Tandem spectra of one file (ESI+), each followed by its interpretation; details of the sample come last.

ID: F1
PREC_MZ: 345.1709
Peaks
> [137.060,999] C8H9O2+
> [131.050,256] C9H7O+
> [122.035,221]
> [181.052,177]
> [123.045,144]
> [161.057,135]
> [233.155,131] C15H21O2+
> [157.102,125] C12H13+
> [94.040,122]
> [109.063,120]
> [220.084,118]
> [127.075,114] C7H11O2+
> [135.079,101] C9H11O+
> [309.173,96]
> [138.063,94]
> [207.089,94]
> [123.082,90]
> [125.061,90]
Call: Ion C20H25O5+, likely [M+H]+ of C20H24O5; structure open. (p = 0.77). Retention time: 195 s.

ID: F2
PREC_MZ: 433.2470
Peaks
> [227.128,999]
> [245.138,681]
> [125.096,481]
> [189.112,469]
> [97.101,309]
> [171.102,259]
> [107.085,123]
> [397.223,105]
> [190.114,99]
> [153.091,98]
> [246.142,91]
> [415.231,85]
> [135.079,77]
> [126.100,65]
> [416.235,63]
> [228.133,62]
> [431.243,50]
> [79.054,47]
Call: Likely magnesium adduct ion: MgC18H39N3O5S+. (p = 0.54). Retention time: 257 s.

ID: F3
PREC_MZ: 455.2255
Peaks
> [455.224,999] precursor
> [211.094,265] C9H16NaO4+
> [267.121,236] C12H20NaO5+
> [245.139,103] C12H21O5+
> [268.124,93]
> [189.112,78] C9H17O4+
> [129.061,62]
> [167.106,56] C10H15O2+
> [137.094,55] C7H14NaO+
> [246.139,51]
> [227.059,49]
> [91.054,47] C7H7+
> [95.088,47]
> [136.084,47]
> [175.110,47] C10H16NaO+
> [287.123,45]
> [453.198,43]
> [123.078,42] C6H12NaO+
Call: Ion formula probably C21H36NaO9+. A better scan would help confirm this. (p = 0.81). Retention time: 258 s.

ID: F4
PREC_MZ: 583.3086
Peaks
> [583.307,999] precursor
> [395.204,219] C19H32NaO7+
> [227.128,118] C12H19O4+
> [409.219,108] C20H34NaO7+
> [423.198,103] C20H32NaO8+
> [581.326,77]
> [437.211,54]
> [183.099,53] C8H16NaO3+
> [125.093,49] C6H14NaO+
> [373.223,48] C19H33O7+
> [396.207,44]
> [410.221,43]
> [567.321,42]
> [189.113,38] C9H17O4+
> [211.094,36] C9H16NaO4+
> [107.085,32] C8H11+
> [423.149,31]
> [193.129,28]
Call: Ion formula probably C28H48NaO11+. Retention time: 297 s.

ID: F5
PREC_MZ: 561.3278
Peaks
> [227.129,999] C12H19O4+
> [125.095,751]
> [189.111,670] C9H17O4+
> [171.100,479]
> [157.085,398] C8H13O3+
> [175.098,370]
> [355.212,345] C19H31O6+
> [213.111,341] C11H17O4+
> [369.227,337] C20H33O6+
> [111.081,321] C7H11O+
> [231.121,278] C11H19O5+
> [415.232,262] C21H35O8+
> [245.138,258] C12H21O5+
> [387.240,234] C20H35O7+
> [525.304,201] C28H45O9+
> [153.093,195]
> [543.316,195] C28H47O10+
> [401.218,189] C20H33O8+
Call: Ion formula probably C28H49O11+. Retention time: 298 s.

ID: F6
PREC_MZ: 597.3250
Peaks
> [597.324,999] precursor
> [409.221,373]
> [437.214,124] C21H34NaO8+
> [211.095,84] C9H16NaO4+
> [595.343,76]
> [410.222,72]
> [227.129,66] C12H19O4+
> [438.216,49]
> [387.235,46] C18H36NaO7+
> [189.112,38] C9H17O4+
> [125.095,37] C8H13O+
> [183.100,30] C8H16NaO3+
> [190.119,21]
> [109.102,20] C8H13+
> [228.133,19]
> [411.220,19]
> [249.105,18]
> [439.229,18] C21H36NaO8+
Call: Ion formula probably C29H50NaO11+. Retention time: 308 s.

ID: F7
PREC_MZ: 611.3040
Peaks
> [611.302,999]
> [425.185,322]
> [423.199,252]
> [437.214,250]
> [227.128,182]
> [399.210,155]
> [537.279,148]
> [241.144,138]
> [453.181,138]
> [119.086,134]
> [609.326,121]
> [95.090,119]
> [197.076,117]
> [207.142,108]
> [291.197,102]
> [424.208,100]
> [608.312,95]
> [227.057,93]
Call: The ion is C29H48NaO12+. A better scan would help confirm this. Retention time: 308 s.

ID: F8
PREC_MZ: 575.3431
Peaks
> [227.128,999] C12H19O4+
> [189.112,867] C9H17O4+
> [125.097,661] C8H13O+
> [387.237,552] C20H35O7+
> [369.224,446]
> [245.139,437] C12H21O5+
> [171.102,429] C9H15O3+
> [97.101,207] C7H13+
> [557.330,205] C29H49O10+
> [415.233,203] C21H35O8+
> [397.223,195] C21H33O7+
> [539.319,160] C29H47O9+
> [558.345,150]
> [153.091,146] C9H13O2+
> [388.239,135]
> [143.106,122] C8H15O2+
> [399.235,119]
> [228.133,105]
Call: Ion formula probably C29H51O11+. Retention time: 310 s.

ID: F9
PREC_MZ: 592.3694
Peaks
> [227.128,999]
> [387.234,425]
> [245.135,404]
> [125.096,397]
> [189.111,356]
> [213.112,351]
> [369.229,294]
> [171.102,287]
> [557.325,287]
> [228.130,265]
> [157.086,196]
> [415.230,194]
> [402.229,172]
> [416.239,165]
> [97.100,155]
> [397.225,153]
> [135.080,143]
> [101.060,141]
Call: The ion is C29H54NO11+. A better scan would help confirm this. Retention time: 311 s.

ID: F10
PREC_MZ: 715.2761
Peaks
> [177.054,999] C10H9O3+
> [145.027,291] C9H5O2+
> [137.060,213] C8H9O2+
> [247.059,181] C13H11O5+
> [713.330,158]
> [189.089,140]
> [93.070,121] C7H9+
> [163.074,121]
> [509.274,121]
> [397.224,119] C21H33O7+
> [195.066,117] C10H11O4+
> [429.221,117] C32H29O+
> [593.254,117] C37H37O7+
> [221.115,108]
> [175.109,105]
> [203.106,105] C13H15O2+
> [307.189,105] C18H27O4+
> [475.265,105] C34H35O2+
Call: Ion C40H43O12+, likely [M+H]+ of C40H42O12; structure open. (p = 0.74). Retention time: 314 s.
Ranked candidates for C40H42O12 [M+H]+: 0.39 COc1cc(C=CC(=O)OCC(Cc2ccc(O)c(OC)c2)C(COC(=O)C=Cc2ccc(O)c(OC)c2)Cc2ccc(O)c(OC)c2)ccc1O; 0.10 COc1ccc(C=CC(=O)OCC(Cc2ccc(O)c(OC)c2)C(COC(=O)C=Cc2ccc(O)c(OC)c2)Cc2ccc(O)c(OC)c2)cc1O; 0.03 COc1cc(C=CC(=O)Oc2ccc(CC(CO)C(CO)Cc3ccc(OC(=O)C=Cc4ccc(O)c(OC)c4)c(OC)c3)cc2OC)ccc1O; 0.48 other

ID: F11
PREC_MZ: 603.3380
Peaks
> [227.128,999] C12H19O4+
> [415.232,423] C21H35O8+
> [397.223,396] C21H33O7+
> [125.096,384] C8H13O+
> [189.112,357] C9H17O4+
> [171.102,220] C9H15O3+
> [228.133,163]
> [245.137,140] C12H21O5+
> [97.101,135] C7H13+
> [585.325,119] C30H49O11+
> [567.320,116] C30H47O10+
> [398.227,104]
> [107.085,100] C8H11+
> [153.092,99]
> [190.116,92]
> [143.106,84] C8H15O2+
> [213.110,77]
> [601.367,76]
Call: Ion formula probably C30H51O12+. Retention time: 315 s.

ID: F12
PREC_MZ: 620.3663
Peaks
> [227.128,999] C12H19O4+
> [397.223,817] C21H33O7+
> [415.231,589] C21H35O8+
> [171.100,438]
> [540.008,435]
> [189.113,300] C9H17O4+
> [125.095,243]
> [228.134,203]
> [567.315,189] C30H47O10+
> [153.092,170] C9H13O2+
> [416.236,143]
> [398.224,129]
> [245.139,127] C12H21O5+
> [477.992,127]
> [558.022,125]
> [585.334,124]
> [351.954,103]
> [97.101,98] C7H13+
Call: Ion formula probably C30H54NO12+. Retention time: 316 s.

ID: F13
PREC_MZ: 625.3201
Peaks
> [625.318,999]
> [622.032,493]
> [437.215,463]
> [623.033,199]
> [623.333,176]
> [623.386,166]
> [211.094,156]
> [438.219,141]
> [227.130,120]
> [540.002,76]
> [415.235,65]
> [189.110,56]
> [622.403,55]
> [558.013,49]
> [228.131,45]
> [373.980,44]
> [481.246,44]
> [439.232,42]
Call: The ion is C30H50NaO12+. Retention time: 319 s.

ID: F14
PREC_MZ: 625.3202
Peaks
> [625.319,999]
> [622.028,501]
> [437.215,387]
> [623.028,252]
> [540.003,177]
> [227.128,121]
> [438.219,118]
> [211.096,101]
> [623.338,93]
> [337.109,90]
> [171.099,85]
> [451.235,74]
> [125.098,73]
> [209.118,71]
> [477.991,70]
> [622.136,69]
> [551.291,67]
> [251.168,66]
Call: Ion formula probably C30H50NaO12+. A better scan would help confirm this. Retention time: 321 s.

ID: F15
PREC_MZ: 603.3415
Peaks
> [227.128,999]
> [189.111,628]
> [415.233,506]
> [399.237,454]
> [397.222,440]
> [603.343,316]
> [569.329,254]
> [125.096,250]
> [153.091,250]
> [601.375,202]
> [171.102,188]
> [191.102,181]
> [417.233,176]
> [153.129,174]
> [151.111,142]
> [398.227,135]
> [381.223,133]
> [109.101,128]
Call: Fragments with one fitting formula: 109.101 C8H13+. Retention time: 334 s.

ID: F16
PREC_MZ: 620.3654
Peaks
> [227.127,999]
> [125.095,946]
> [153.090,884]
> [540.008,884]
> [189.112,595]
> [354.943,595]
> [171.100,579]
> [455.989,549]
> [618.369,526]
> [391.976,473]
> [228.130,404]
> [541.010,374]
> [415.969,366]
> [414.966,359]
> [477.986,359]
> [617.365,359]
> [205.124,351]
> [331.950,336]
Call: Ion formula probably C30H54NO12+. Retention time: 343 s.

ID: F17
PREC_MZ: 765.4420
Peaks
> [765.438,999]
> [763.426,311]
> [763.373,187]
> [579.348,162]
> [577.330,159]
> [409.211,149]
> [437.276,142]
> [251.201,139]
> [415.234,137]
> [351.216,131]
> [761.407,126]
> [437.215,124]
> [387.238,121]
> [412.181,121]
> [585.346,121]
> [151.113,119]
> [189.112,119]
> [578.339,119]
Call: Ion formula probably C41H65O13+. Retention time: 351 s.

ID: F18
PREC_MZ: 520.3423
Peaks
> [184.074,999] C5H15NO4P+
> [341.201,115]
> [520.340,106] precursor
> [315.191,87] C13H32O6P+
> [484.366,85]
> [249.152,81]
> [423.256,81]
> [453.345,81]
> [97.105,77]
> [245.150,77]
> [86.100,74]
> [217.130,74]
> [317.139,74]
> [155.110,72]
> [191.151,72]
> [226.993,72]
> [267.116,72]
> [407.212,72]
Call: Ion C26H51NO7P+, likely [M+H]+ of C26H50NO7P; structure open. Class: Glycerophospholipids. A better scan would help confirm this. (p = 0.77). Retention time: 353 s.

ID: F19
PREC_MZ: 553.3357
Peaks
> [553.336,999] precursor
> [393.224,335] C20H34NaO6+
> [365.228,256]
> [551.351,219]
> [409.221,156] C20H34NaO7+
> [227.201,153] C14H27O2+
> [211.093,150]
> [143.106,126] C8H15O2+
> [227.124,123] C10H20NaO4+
> [97.102,118] C7H13+
> [343.244,104] C17H36NaO5+
> [125.095,101]
> [291.193,99] C16H28NaO3+
> [550.373,96]
> [393.186,95]
> [369.218,92]
> [344.250,88]
> [165.088,85] C8H14NaO2+
Call: Ion formula probably C28H50NaO9+. Retention time: 375 s.

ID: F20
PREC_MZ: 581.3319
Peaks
> [581.330,999] precursor
> [393.224,371] C20H34NaO6+
> [211.094,230] C9H16NaO4+
> [189.112,123] C9H17O4+
> [579.347,115]
> [371.237,101]
> [415.235,97] C21H35O8+
> [227.131,87]
> [153.095,81]
> [437.214,76] C21H34NaO8+
> [394.225,74]
> [97.101,64] C7H13+
> [125.095,62]
> [127.115,55]
> [245.140,55]
> [372.247,54]
> [249.110,53] C12H18NaO4+
> [579.264,50]
Call: Ion formula probably C29H50NaO10+. Retention time: 378 s.

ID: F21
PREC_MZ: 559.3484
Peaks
> [227.127,999] C12H19O4+
> [125.096,640] C8H13O+
> [189.112,539] C9H17O4+
> [371.241,420] C20H35O6+
> [415.231,381] C21H35O8+
> [245.141,272]
> [397.220,234] C21H33O7+
> [97.100,175] C7H13+
> [171.100,163]
> [133.085,155]
> [149.130,145]
> [127.111,132] C8H15O+
> [187.114,132]
> [190.115,130]
> [159.117,127] C12H15+
> [557.349,117]
> [201.152,114]
> [149.102,107]
Call: Ion formula probably C29H51O10+. Retention time: 379 s.

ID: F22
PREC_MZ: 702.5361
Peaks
> [133.086,999] C6H13O3+
> [177.112,440] C8H17O4+
> [89.060,307] C4H9O2+
> [702.538,252] precursor
> [183.212,212] C13H27+
> [685.509,210] C35H73O12+
> [686.515,141]
> [271.260,139]
> [503.305,137] C22H47O12+
> [315.289,115] C19H39O3+
> [175.099,108] C11H13NO+•
> [184.215,102]
> [227.233,77]
> [117.093,72]
> [125.096,71] C8H13O+
> [127.078,70]
> [85.102,68] C6H13+
> [131.071,68] C6H11O3+
Call: Ion C35H76NO12+, likely [M+NH4]+ of C35H72O12; structure open. Class: Organooxygen compounds. (p = 0.74). Retention time: 397 s.
Ranked candidates for C35H72O12 [M+NH4]+: 0.32 CCCCCCCCCCCCCOCCOCCOCCOCCOCCOCCOCCOCCOCCOCCOCCO; 0.06 CC(C)CCCCCCCCCCOCCOCCOCCOCCOCCOCCOCCOCCOCCOCCOCCO; 0.62 other

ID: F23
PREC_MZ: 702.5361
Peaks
> [133.086,999] C6H13O3+
> [177.112,550] C8H17O4+
> [183.213,541]
> [702.534,425] precursor
> [685.506,349] C35H73O12+
> [221.136,321]
> [89.060,238] C4H9O2+
> [503.306,209] C22H47O12+
> [178.117,172]
> [227.128,150] C12H19O4+
> [641.487,148] C33H69O11+
> [315.289,135] C19H39O3+
> [309.191,133] C14H29O7+
> [699.438,133]
> [134.086,131]
> [227.238,131] C15H31O+
> [699.396,129]
> [245.109,126]
Call: Ion C35H76NO12+, likely [M+NH4]+ of C35H72O12; structure open. Class: Organooxygen compounds. (p = 0.74). Retention time: 400 s.
Ranked candidates for C35H72O12 [M+NH4]+: 0.22 CCCCCCCCCCCCCOCCOCCOCCOCCOCCOCCOCCOCCOCCOCCOCCO; 0.07 CC(C)CCCCCCCCCCOCCOCCOCCOCCOCCOCCOCCOCCOCCOCCOCCO; 0.71 other

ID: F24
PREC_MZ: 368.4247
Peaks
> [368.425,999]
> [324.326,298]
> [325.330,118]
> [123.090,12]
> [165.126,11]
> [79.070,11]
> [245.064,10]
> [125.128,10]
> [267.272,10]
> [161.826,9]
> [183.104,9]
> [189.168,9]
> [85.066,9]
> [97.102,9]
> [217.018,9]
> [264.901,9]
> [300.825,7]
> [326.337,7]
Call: Ion formula probably C25H54N+. A better scan would help confirm this. Retention time: 407 s.

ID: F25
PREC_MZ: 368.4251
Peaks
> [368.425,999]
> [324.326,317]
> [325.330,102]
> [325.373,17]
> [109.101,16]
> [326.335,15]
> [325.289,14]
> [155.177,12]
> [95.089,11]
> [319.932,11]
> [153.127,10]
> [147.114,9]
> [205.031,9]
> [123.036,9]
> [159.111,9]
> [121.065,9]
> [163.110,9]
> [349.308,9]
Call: Ion formula probably C25H54N+. Retention time: 408 s.

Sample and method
Organism: Homo sapiens
Mass spectrometer: maXis
Sample: material: face skin swab; time: lab visit; treatment: immunosuppressant therapy after organ transplant; method: reverse phase C18, ESI positive, maXis Impact HD; extract: methanol 100%; side: Right; clinical group: transplant recipients, chronic illness
Dataset: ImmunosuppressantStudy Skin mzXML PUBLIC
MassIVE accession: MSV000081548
